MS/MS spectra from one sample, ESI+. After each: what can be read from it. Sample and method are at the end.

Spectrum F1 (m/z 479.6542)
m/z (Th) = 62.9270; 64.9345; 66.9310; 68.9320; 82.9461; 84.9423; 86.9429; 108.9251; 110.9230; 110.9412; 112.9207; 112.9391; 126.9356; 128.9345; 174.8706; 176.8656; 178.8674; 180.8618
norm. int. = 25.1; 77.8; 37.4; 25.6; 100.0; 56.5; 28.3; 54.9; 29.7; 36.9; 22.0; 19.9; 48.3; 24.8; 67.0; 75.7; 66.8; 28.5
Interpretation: Reads as inorganic or metal-containing ion. Estimated probability 0.65. Observed at 50 s.

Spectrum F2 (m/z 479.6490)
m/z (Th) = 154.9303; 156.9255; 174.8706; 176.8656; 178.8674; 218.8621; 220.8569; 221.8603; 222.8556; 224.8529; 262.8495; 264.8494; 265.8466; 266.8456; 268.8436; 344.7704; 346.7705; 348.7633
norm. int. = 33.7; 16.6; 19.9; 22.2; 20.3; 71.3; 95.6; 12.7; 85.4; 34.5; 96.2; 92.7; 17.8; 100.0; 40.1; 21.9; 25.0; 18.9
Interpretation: Reads as inorganic or metal-containing ion. Estimated probability 0.80. Observed at 50 s.

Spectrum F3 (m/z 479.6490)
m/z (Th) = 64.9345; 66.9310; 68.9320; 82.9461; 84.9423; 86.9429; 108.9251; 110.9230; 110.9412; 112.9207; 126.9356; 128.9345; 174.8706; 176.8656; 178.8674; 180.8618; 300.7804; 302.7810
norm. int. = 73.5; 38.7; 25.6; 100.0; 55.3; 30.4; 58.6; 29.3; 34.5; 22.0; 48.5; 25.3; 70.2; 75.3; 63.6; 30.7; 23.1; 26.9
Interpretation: Reads as inorganic or metal-containing ion. Estimated probability 0.80. Observed at 50 s.

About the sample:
Organism listed for the study: Water
Method: in-house method, reversed-phase LC-HRMS
Material: river water passive sampler extract
